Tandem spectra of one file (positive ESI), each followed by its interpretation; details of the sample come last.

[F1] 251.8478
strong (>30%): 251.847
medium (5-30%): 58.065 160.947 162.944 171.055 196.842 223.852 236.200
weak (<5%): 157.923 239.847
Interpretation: Losses from the precursor: CO to 223.852. Elutes at 132 s.

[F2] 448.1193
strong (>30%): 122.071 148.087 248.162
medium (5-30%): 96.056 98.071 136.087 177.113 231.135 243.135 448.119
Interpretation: Ion C17H23BrN9O+, likely [M+H]+ of C17H22BrN9O; structure open. Confidence 0.78. Elutes at 133 s.
Candidates for C17H22BrN9O [M+H]+, with the chance of each: NCC1C(CNC(=O)c2cc(Br)c[nH]2)C(c2cnc(N)[nH]2)C1c1cnc(N)[nH]1 (in silico): 0.11; NCC1C(c2cnc(N)[nH]2)C(CNC(=O)c2cc(Br)c[nH]2)C1c1cnc(N)[nH]1 (in silico): 0.03; none of these: 0.86
Peak formulas, by exact mass: m/z 96.056 C4H6N3+; m/z 98.071 C4H8N3+; m/z 122.071 C6H8N3+; m/z 136.087 C7H10N3+; m/z 148.087 C8H10N3+; m/z 231.135 C11H15N6+; m/z 243.135 C12H15N6+; m/z 248.162 C11H18N7+ loss of C6H5BrN2O; m/z 448.119 C17H23BrN9O+ (precursor)

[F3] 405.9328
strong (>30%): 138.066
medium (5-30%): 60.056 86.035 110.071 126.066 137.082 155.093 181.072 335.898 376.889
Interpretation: Fragments with one fitting formula: 155.093 C6H11N4O+, 138.066 C6H8N3O+, 137.082 C6H9N4+, 126.066 C5H8N3O+, 110.071 C5H8N3+. Elutes at 133 s.

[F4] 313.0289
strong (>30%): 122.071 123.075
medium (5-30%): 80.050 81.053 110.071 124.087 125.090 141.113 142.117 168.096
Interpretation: Fragments with one fitting formula: 110.071 C5H8N3+, 80.050 C5H6N+. Elutes at 138 s.

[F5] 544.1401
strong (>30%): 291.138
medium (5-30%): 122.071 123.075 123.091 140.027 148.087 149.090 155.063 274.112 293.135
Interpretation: Fragments with one fitting formula: 148.087 C8H10N3+, 123.091 C7H11N2+, 122.071 C6H8N3+. Elutes at 134 s.

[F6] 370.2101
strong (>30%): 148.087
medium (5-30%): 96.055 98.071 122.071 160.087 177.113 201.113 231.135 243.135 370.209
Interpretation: Ion C17H24N9O+, likely [M+H]+ of C17H23N9O; structure open. Likely class: Carboxylic acids and derivatives. Confidence 0.81. Elutes at 152 s.
Peak formulas, by exact mass: m/z 96.055 C4H6N3+; m/z 98.071 C4H8N3+; m/z 122.071 C6H8N3+; m/z 148.087 C8H10N3+; m/z 160.087 C9H10N3+; m/z 201.113 C11H13N4+ loss of C6H11N5O; m/z 231.135 C11H15N6+ loss of C6H9N3O; m/z 243.135 C12H15N6+ loss of C5H9N3O; m/z 370.209 C17H24N9O+ (precursor)

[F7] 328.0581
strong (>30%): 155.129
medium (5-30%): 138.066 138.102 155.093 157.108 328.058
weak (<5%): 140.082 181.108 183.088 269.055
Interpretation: Fragments with one fitting formula: 138.102 C7H12N3+, 138.066 C6H8N3O+. Elutes at 135 s.

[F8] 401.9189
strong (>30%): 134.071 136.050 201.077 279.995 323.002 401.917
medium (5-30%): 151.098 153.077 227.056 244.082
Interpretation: Ion C11H10Br2N5O2+, likely [M+H]+ of C11H9Br2N5O2; structure open. Confidence 0.82. Elutes at 149 s.
Candidates for C11H9Br2N5O2 [M+H]+, with the chance of each: N=C1NC(=O)C(=C2CCNC(=O)c3[nH]c(Br)c(Br)c32)N1: 0.21; Nc1nc(O)c(C2=CCNC(=O)c3[nH]c(Br)c(Br)c32)[nH]1: 0.07; none of these: 0.72
Peak formulas, by exact mass: m/z 134.071 C7H8N3+; m/z 136.050 C6H6N3O+; m/z 153.077 C6H9N4O+; m/z 201.077 C10H9N4O+; m/z 279.995 C10H9BrN4O+•; m/z 323.002 C11H10BrN5O2+•; m/z 401.917 C11H10Br2N5O2+ (precursor)

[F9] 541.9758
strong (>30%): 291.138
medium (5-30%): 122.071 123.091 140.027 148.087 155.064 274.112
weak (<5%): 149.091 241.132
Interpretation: Fragments with one fitting formula: 148.087 C8H10N3+, 123.091 C7H11N2+, 122.071 C6H8N3+. Elutes at 140 s.

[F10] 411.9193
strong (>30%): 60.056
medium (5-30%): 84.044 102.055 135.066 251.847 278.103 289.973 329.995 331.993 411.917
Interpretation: Fragments with one fitting formula: 135.066 C6H7N4+, 102.055 C4H8NO2+, 84.044 C4H6NO+. Elutes at 148 s.

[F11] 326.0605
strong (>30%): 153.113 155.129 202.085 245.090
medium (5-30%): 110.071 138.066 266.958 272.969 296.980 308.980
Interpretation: Tentative formulas, best first: C12H17BrN5O+ 0.17. Fragments with one fitting formula: 138.066 C6H8N3O+, 110.071 C5H8N3+. Elutes at 136 s.

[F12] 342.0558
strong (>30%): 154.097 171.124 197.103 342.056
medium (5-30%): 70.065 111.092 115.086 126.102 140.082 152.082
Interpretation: Ion C12H17BrN5O2+, likely [M+H]+ of C12H16BrN5O2; structure open. Confidence 0.81. Elutes at 139 s.
Candidates for C12H16BrN5O2 [M+H]+, with the chance of each: CN1C(=N)NC(=O)C1CCCNC(=O)c1cc(Br)c[nH]1 (in silico): 0.16; none of these: 0.84
Peak formulas, by exact mass: m/z 70.065 C4H8N+; m/z 111.092 C6H11N2+; m/z 115.086 C5H11N2O+; m/z 126.102 C6H12N3+; m/z 140.082 C6H10N3O+; m/z 152.082 C7H10N3O+ loss of C5H7BrN2O; m/z 154.097 C7H12N3O+ loss of C5H5BrN2O; m/z 171.124 C7H15N4O+ loss of C5H2BrNO; m/z 197.103 C8H13N4O2+ loss of C4H4BrN; m/z 342.056 C12H17BrN5O2+ (precursor)

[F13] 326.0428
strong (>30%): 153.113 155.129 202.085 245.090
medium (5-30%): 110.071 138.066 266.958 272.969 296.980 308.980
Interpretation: Fragments with one fitting formula: 138.066 C6H8N3O+, 110.071 C5H8N3+. Elutes at 138 s.

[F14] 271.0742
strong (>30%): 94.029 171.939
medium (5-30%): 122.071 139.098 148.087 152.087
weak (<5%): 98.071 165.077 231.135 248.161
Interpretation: Fragments with one fitting formula: 94.029 C5H4NO+. Elutes at 141 s.

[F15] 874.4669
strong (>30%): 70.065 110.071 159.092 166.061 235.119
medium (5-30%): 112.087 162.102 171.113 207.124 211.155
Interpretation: Fragments with one fitting formula: 162.102 C9H12N3+, 159.092 C10H11N2+, 112.087 C5H10N3+, 110.071 C5H8N3+, 70.065 C4H8N+. Commonly read as 159.092 (tryptophan immonium), 110.071 (histidine immonium), 70.065 (proline immonium), though other structures fit. Elutes at 147 s.

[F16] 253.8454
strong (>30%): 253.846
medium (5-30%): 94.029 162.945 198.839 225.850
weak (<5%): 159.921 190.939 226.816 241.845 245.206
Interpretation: Likely inorganic or metal-containing ion. Confidence 0.80. Elutes at 148 s.

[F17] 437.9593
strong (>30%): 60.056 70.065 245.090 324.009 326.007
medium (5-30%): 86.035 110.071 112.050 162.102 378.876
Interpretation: Fragments with one fitting formula: 162.102 C9H12N3+, 112.050 C4H6N3O+, 110.071 C5H8N3+, 70.065 C4H8N+. Commonly read as 110.071 (histidine immonium), 70.065 (proline immonium), though other structures fit. Elutes at 150 s.

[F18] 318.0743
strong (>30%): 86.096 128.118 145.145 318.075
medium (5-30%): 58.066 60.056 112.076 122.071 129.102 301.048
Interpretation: Fragments with one fitting formula: 129.102 C6H13N2O+, 128.118 C6H14N3+, 122.071 C6H8N3+, 112.076 C6H10NO+, 86.096 C5H12N+. Commonly read as 86.096 (leucine or isoleucine immonium), though other structures fit. Elutes at 144 s.

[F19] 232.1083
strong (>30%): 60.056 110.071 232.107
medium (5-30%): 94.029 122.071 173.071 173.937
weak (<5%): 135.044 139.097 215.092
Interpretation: Composition C12H14N3O2+; not identified further. This scan alone may not settle the call. Confidence 0.96. Elutes at 134 s.
Peak formulas, by exact mass: m/z 94.029 C5H4NO+ loss of C7H10N2O; m/z 110.071 C5H8N3+ loss of C7H6O2; m/z 122.071 C6H8N3+ loss of C6H6O2; m/z 173.071 C10H9N2O+ loss of C2H5NO; m/z 232.107 C12H14N3O2+ (precursor)

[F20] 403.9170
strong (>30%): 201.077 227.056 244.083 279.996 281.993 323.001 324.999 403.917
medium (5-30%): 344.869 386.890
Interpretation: Losses from the precursor: NH3 to 386.890. Elutes at 152 s.

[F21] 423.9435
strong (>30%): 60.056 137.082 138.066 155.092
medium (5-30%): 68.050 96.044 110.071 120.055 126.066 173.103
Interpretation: Fragments with one fitting formula: 173.103 C6H13N4O2+, 155.092 C6H11N4O+, 138.066 C6H8N3O+, 137.082 C6H9N4+, 126.066 C5H8N3O+, 120.055 C6H6N3+, 110.071 C5H8N3+, 96.044 C5H6NO+, 68.050 C4H6N+. Commonly read as 110.071 (histidine immonium), though other structures fit. Elutes at 147 s.

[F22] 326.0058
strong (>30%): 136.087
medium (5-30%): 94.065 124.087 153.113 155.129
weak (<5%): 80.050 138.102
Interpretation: Ion C11H11BrN5O2+, likely [M+H]+ of C11H10BrN5O2; structure open. The selected precursor is its M+2 isotope peak. Confidence 0.91. Elutes at 151 s.

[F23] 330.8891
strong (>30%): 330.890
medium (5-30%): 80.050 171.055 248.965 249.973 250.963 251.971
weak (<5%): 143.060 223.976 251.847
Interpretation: Likely inorganic or metal-containing ion. Confidence 0.80. Elutes at 142 s.

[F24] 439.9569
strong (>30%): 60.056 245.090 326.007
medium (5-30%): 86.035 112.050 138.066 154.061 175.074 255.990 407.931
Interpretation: Losses from the precursor: CH4O to 407.931. Fragments with one fitting formula: 154.061 C6H8N3O2+, 138.066 C6H8N3O+, 112.050 C4H6N3O+. Elutes at 152 s.

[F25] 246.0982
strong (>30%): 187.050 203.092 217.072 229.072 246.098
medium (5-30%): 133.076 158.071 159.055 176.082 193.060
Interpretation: [M+H]+ of C11H11N5O2; best candidate, uncertain: N=C1NC(=O)C(=C2CCNC(=O)c3[nH]ccc32)N1. Confidence 0.59. Elutes at 137 s.
Candidates for C11H11N5O2 [M+H]+, with the chance of each: N=C1NC(=O)C(=C2CCNC(=O)c3[nH]ccc32)N1: 0.59; NC1=NC(=C2CNC(=O)c3[nH]ccc3C2)C(=O)N1: 0.06; none of these: 0.35
Peak formulas, by exact mass: m/z 133.076 C8H9N2+ loss of C3H3N3O2; m/z 158.071 C9H8N3+ loss of C2H4N2O2; m/z 159.055 C9H7N2O+ loss of C2H5N3O; m/z 176.082 C9H10N3O+ loss of C2H2N2O; m/z 187.050 C10H7N2O2+ loss of CH5N3; m/z 203.092 C10H11N4O+ loss of HNCO; m/z 217.072 C10H9N4O2+ loss of CH3N; m/z 229.072 C11H9N4O2+ loss of NH3; m/z 246.098 C11H12N5O2+ (precursor)

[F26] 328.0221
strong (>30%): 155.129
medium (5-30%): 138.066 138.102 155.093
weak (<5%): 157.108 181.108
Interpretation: Fragments with one fitting formula: 138.066 C6H8N3O+. Elutes at 140 s.

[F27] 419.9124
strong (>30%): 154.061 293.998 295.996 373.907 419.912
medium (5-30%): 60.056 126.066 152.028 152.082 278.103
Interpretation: Losses from the precursor: CH2O2 to 373.907. Fragments with one fitting formula: 154.061 C6H8N3O2+, 152.082 C7H10N3O+, 126.066 C5H8N3O+. Elutes at 143 s.

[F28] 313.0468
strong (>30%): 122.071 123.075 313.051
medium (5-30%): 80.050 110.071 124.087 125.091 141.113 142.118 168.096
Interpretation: Fragments with one fitting formula: 110.071 C5H8N3+, 80.050 C5H6N+. Elutes at 131 s.

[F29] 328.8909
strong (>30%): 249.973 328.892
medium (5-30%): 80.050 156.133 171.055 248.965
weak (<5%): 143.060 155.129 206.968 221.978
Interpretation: Fragments with one fitting formula: 80.050 C5H6N+. Elutes at 142 s.

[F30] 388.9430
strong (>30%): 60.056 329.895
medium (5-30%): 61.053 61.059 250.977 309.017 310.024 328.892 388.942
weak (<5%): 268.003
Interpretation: Composition C11H12Br2N5O+; not identified further. The selected precursor is its M+1 isotope peak. Elutes at 142 s.

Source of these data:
Source given for the study: environmental samples
Acquired on: Q Exactive
Method: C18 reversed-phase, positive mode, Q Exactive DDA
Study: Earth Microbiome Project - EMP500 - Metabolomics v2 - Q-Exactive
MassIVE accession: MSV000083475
